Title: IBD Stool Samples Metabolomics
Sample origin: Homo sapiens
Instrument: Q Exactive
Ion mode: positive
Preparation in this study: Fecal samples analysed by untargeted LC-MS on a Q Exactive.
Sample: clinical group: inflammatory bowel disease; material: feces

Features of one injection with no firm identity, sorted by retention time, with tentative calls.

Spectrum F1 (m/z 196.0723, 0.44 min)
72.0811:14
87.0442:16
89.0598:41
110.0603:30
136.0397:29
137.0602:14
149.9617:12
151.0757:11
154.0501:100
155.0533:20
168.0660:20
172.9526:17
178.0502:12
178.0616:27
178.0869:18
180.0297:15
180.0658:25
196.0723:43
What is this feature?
Best ion formula, uncertain: C8H10N3O3+. This scan alone may not settle the call.

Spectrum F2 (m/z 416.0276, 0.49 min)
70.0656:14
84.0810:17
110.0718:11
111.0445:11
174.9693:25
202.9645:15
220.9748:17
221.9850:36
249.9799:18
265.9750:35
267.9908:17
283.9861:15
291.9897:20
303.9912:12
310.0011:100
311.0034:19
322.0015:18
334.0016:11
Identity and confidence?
Precursor loses C5H8O4 to 283.9861. By mass alone: 111.0445 C6H7O2+, 110.0718 C5H8N3+, 84.0810 C5H10N+, 70.0656 C4H8N+. Possible markers: 84.0810 (lysine or pipecolate immonium). Tentative formulas, best first: C9H15N5O10PS+ (score 0.11, explains 94%). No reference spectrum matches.

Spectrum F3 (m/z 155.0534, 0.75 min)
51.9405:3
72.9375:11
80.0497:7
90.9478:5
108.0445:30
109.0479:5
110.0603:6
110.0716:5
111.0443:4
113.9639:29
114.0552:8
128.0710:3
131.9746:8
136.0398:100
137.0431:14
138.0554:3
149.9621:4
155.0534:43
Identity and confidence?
C7H8NO3+; most likely C7H7NO3 as [M+H]+. No structure assigned. The selected precursor is its M+1 isotope peak. (p = 0.90)

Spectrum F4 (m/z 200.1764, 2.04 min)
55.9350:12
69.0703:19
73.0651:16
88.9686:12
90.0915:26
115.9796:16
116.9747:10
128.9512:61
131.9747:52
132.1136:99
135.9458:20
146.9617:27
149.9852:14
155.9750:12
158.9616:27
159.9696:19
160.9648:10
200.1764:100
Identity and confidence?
Best ion formula, uncertain: C10H22N3O+. Much of the strong signal is not assigned to this ion.

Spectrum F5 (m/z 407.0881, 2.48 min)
72.0812:2
84.0810:3
86.0966:7
199.1813:2
371.0663:24 = C21H11N2O5+ loss of 2 H2O
372.0700:8
389.0770:100 = C21H13N2O6+ loss of H2O
390.0805:24
407.0878:25 = C21H15N2O7+ (precursor)
Annotation?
Best ion formula, uncertain: C21H15N2O7+. (p = 0.63).
Possible structures for C21H14N2O7 [M+H]+ (probability): COc1ccc(Nc2ccc(O)c3c2C(=O)c2c([N+](=O)[O-])ccc(O)c2C3=O)cc1 8% | O=C1c2c(O)ccc([N+](=O)[O-])c2C(=O)c2c(O)ccc(Nc3cccc(CO)c3)c21 5% | something else 87%

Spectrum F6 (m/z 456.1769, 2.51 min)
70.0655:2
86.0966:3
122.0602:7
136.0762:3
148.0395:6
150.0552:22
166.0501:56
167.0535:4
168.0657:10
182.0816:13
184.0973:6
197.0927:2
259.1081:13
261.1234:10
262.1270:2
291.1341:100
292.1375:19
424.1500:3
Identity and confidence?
By mass alone: 168.0657 C8H10NO3+, 122.0602 C7H8NO+. No formula scored well. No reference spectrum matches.

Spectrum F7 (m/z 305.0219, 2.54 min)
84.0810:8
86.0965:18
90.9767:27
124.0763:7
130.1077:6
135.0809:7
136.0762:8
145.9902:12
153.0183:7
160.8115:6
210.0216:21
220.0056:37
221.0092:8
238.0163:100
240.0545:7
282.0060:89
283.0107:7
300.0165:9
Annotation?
By mass alone: 86.0965 C5H12N+, 84.0810 C5H10N+. Possible markers: 86.0965 (leucine or isoleucine immonium). No formula scored well. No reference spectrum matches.

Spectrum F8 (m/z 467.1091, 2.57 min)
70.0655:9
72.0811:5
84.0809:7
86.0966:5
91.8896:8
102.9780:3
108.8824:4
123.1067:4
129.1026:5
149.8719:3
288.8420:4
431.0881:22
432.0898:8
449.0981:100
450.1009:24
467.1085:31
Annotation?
Precursor loses H2O to 449.0981, 2 H2O to 431.0881. Tentative formulas, best first: C23H19N2O9+ (score 0.79, explains 57%). Top candidate: [M+H]+ of C23H18N2O9. Assuming C23H19N2O9+: assigned ions: 449.0981 C23H17N2O8+, 431.0881 C23H15N2O7+, 84.0809 C5H10N+, 70.0655 C4H8N+. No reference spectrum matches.

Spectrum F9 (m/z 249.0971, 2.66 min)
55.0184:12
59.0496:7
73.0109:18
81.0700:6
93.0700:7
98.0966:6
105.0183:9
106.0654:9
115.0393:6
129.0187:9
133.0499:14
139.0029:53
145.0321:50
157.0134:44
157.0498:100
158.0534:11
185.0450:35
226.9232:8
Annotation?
C10H17O7+; most likely C10H16O7 as [M+H]+. No structure assigned. Much of the strong signal is not assigned to this ion.

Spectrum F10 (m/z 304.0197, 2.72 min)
90.9767:4
113.0154:4 = C6H6Cl+ loss of C9H5NO2S
136.0220:100 = C7H6NS+ loss of C8H5ClO2
136.0761:6
137.0254:6
141.0106:21 = C7H6ClO+ loss of C8H5NOS
143.0076:3
152.0710:2
164.0707:23
169.0053:31 = C8H6ClO2+ loss of C7H5NS
170.0086:4
171.0025:5
180.1023:6
182.0817:4
304.0195:58 = C15H11ClNO2S+ (precursor)
What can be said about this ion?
Best ion formula, uncertain: C15H11ClNO2S+. (p = 0.83).
Possible structures for C15H11ClNO2S [M]+ (probability): O=C(O)C(c1ccccc1Cl)[n+]1ccc2sccc2c1 14% | something else 86%

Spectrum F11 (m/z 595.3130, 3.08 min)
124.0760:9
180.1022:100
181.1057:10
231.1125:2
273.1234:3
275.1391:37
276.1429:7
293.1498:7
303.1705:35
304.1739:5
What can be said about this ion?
By mass alone: 124.0760 C7H10NO+. Tentative formulas, best first: C32H43N4O7+ (score 0.11, explains 95%). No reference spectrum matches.

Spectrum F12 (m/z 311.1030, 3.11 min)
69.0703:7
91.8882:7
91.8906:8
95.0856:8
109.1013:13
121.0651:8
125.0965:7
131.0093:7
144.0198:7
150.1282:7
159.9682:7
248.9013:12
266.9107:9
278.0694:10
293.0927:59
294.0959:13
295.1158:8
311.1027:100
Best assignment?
Best ion formula, uncertain: C17H15N2O4+.

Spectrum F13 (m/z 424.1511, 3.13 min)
86.0967:7 = C5H12N+
89.0598:17
120.0811:8 = C8H10N+
133.0863:8
229.0738:9
233.1292:6 = C13H17N2O2+ loss of C9H5NO4
238.0715:15 = C11H12NO5+ loss of C11H10N2O
243.1127:12 = C14H15N2O2+ loss of C8H7NO4
261.1234:23 = C14H17N2O3+ loss of C8H5NO3
302.0218:8
304.0186:6
306.7019:6
368.1867:12
382.1896:8
397.1999:6
406.1399:100 = C22H20N3O5+ loss of H2O
407.1433:27
424.1505:79 = C22H22N3O6+ (precursor)
What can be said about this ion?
Best ion formula, uncertain: C22H22N3O6+. (p = 0.53)

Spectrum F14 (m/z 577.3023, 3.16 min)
124.0760:9 = C7H10NO+
180.1023:100 = C10H14NO2+
181.1056:10
275.1392:8 = C15H19N2O3+
303.1706:34 = C17H23N2O3+
304.1739:5
Best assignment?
Best ion formula, uncertain: C32H41N4O6+. Another ion of the same compound would help confirm this. (p = 0.74)

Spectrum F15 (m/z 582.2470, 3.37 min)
178.0780:4
179.0865:4 = C14H11+
180.0811:6 = C13H10N+
190.0656:6 = C14H8N+
195.1134:15 = C10H15N2O2+
206.0842:3
207.0921:100 = C14H11N2+
208.0956:13
235.0980:16
429.2037:13 = C24H25N6O2+ loss of C7H7NO3
430.2059:3
Best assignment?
Best ion formula, uncertain: C31H32N7O5+. (p = 0.51)

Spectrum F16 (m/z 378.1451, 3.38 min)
123.0443:53 = C7H7O2+
130.0656:10 = C9H8N+
169.0761:7 = C11H9N2+
197.0713:7 = C12H9N2O+ loss of C9H11NO3
225.0662:17 = C13H9N2O2+ loss of C8H11NO2
234.0916:15 = C16H12NO+ loss of C5H8N2O3
238.0863:37 = C15H12NO2+ loss of C6H8N2O2
239.0897:9
240.1130:7 = C14H14N3O+ loss of C7H6O3
250.0863:57 = C16H12NO2+ loss of C5H8N2O2
251.0937:14 = C16H13NO2+•
252.1029:13 = C16H14NO2+ loss of C5H6N2O2
256.1082:100 = C14H14N3O2+ loss of C7H6O2
257.1115:17
268.1083:90 = C15H14N3O2+ loss of C6H6O2
269.1109:12
290.0818:13 = C18H12NO3+ loss of C3H8N2O
378.1453:17 = C21H20N3O4+ (precursor)
What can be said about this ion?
[M+H]+ of C21H19N3O4; probably CN1CC(=O)N2C(Cc3c([nH]c4ccccc34)C2c2ccc(O)c(O)c2)C1=O or a near isomer. (p = 0.74).
Possible structures for C21H19N3O4 [M+H]+ (probability): CN1CC(=O)N2C(Cc3c([nH]c4ccccc34)C2c2ccc(O)c(O)c2)C1=O 74% | something else 26%

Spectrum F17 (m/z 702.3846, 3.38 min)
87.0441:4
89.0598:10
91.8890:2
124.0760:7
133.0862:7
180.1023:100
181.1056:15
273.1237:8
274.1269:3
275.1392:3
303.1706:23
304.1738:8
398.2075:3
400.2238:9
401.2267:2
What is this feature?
By mass alone: 133.0862 C6H13O3+, 124.0760 C7H10NO+, 89.0598 C4H9O2+. No formula scored well. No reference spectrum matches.

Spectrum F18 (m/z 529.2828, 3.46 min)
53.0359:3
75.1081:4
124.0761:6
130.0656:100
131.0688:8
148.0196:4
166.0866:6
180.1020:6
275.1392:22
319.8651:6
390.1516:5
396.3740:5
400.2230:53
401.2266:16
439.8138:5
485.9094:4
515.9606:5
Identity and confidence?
By mass alone: 130.0656 C9H8N+, 124.0761 C7H10NO+. Possible markers: 130.0656 (indole methylene). No formula scored well. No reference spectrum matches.

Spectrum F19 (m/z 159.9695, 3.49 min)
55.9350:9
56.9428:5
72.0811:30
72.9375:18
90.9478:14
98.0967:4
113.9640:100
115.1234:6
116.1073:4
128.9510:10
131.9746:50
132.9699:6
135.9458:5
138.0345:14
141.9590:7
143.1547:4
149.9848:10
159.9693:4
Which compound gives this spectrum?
Reads as inorganic or metal-containing ion. (p = 0.80)

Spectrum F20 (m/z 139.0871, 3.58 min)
56.9654:2
70.9422:2
72.9374:2
74.0967:4
79.0545:3 = C6H7+ loss of CH4N2O
94.0653:6 = C6H8N+ loss of CH3NO
95.0492:2 = C6H7O+ loss of CH4N2
96.0809:5 = C6H10N+ loss of HNCO
98.0602:2 = C5H8NO+ loss of C2H3N
98.0966:3
111.0919:5 = C6H11N2+ loss of CO
111.9686:6
112.0760:2 = C6H10NO+ loss of HCN
113.9640:5
122.0603:17 = C7H8NO+ loss of NH3
124.0635:5
129.9795:2
139.0871:100 = C7H11N2O+ (precursor)
Identity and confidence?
Best ion formula, uncertain: C7H11N2O+. (p = 0.80)

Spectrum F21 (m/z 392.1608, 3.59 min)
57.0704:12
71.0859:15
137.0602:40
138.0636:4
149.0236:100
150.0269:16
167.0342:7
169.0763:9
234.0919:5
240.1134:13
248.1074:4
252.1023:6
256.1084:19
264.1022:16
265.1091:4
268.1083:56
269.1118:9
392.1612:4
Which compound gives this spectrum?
Tentative formulas, best first: C22H22N3O4+ (score 0.75, explains 82%). Top candidate: [M+H]+ of C22H21N3O4. Assuming C22H22N3O4+: fragments: 268.1083 C15H14N3O2+, 264.1022 C17H14NO2+, 256.1084 C14H14N3O2+, 252.1023 C16H14NO2+, 240.1134 C14H14N3O+, 234.0919 C16H12NO+, 169.0763 C11H9N2+, 167.0342 C8H7O4+, 149.0236 C8H5O3+, 137.0602 C8H9O2+, 71.0859 C5H11+, 57.0704 C4H9+. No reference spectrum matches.

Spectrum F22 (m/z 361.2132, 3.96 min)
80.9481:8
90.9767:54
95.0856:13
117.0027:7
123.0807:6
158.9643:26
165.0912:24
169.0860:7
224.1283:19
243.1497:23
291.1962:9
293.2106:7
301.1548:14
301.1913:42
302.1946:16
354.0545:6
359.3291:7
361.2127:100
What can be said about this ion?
Precursor loses C2H4O2 to 301.1913. By mass alone: 123.0807 C8H11O+, 95.0856 C7H11+. No formula scored well. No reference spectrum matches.

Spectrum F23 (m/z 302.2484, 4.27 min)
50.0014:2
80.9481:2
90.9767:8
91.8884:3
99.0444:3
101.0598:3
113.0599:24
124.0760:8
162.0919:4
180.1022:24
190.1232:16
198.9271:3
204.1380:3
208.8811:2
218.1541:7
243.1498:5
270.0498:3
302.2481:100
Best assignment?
Best ion formula, uncertain: C20H32NO+. Another ion of the same compound would help confirm this.

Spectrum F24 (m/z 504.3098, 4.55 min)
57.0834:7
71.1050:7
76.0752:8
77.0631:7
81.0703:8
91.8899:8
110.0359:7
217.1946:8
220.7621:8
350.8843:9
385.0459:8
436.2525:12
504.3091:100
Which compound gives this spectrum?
Best ion formula, uncertain: C27H47KNO5+. Another ion of the same compound would help confirm this.

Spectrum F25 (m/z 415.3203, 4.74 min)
71.0860:13 = C5H11+
81.0702:9 = C6H9+
85.1015:7 = C6H13+
101.0600:7 = C5H9O2+
105.0704:6 = C8H9+
107.0858:12 = C8H11+
109.1017:14 = C8H13+
111.0445:14 = C6H7O2+
119.0859:100 = C9H11+
120.0890:7
121.0652:6 = C8H9O+
129.0552:18 = C6H9O3+
135.0809:7 = C9H11O+
145.1015:7 = C11H13+
147.0656:8
215.1794:25 = C16H23+
216.1828:7
415.3209:47 = C27H43O3+ (precursor)
Identity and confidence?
Best ion formula, uncertain: C27H43O3+. (p = 0.53)
